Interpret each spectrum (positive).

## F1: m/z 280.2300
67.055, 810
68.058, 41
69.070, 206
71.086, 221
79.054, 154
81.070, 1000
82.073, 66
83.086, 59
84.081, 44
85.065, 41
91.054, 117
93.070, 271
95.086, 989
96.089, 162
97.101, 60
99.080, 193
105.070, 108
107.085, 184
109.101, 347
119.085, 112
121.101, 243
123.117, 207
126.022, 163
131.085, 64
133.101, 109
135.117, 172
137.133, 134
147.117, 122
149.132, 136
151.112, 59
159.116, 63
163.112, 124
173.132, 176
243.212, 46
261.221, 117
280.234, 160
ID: Fragments with one fitting formula: 79.054 C6H7+, 71.086 C5H11+, 69.070 C5H9+, 67.055 C5H7+. RT = 4.4 min

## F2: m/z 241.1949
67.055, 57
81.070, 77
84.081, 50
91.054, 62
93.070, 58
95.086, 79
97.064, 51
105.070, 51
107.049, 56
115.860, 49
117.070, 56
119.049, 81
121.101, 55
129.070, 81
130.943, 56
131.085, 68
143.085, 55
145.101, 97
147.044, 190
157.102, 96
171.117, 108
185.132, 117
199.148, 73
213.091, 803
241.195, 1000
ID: The ion is C18H25+. This scan alone may not settle the call. RT = 4.4 min

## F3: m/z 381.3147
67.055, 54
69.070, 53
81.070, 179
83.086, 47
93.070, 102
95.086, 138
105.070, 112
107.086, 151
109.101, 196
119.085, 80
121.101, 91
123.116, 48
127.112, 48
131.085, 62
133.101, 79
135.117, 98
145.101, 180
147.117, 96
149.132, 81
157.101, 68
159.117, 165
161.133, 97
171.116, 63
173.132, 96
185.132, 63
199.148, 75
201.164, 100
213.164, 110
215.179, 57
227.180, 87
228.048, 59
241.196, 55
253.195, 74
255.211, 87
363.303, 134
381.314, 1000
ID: Neutral losses: H2O to 363.303. Fragments with one fitting formula: 173.132 C13H17+, 171.116 C13H15+, 161.133 C12H17+, 159.117 C12H15+, 157.101 C12H13+, 149.132 C11H17+, 147.117 C11H15+, 145.101 C11H13+, 135.117 C10H15+, 133.101 C10H13+, 131.085 C10H11+, 127.112 C8H15O+, 123.116 C9H15+, 121.101 C9H13+, 119.085 C9H11+, 109.101 C8H13+, 107.086 C8H11+, 105.070 C8H9+, 95.086 C7H11+, 93.070 C7H9+, 83.086 C6H11+, 81.070 C6H9+, 69.070 C5H9+, 67.055 C5H7+. RT = 4.4 min

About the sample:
Organism: Mus musculus
Mass spectrometer: Q Exactive
This injection: material: stool; time: post stress; latitude and longitude as deposited: 42.06 N, 87.67 W; method: C18 reverse phase, positive mode, Q Exactive; strain: C57BL/6N; sleep: sleep deprivation; extract: methanol-water (1:1); treatment: MV
Project: ONR Primary - Stool
Repository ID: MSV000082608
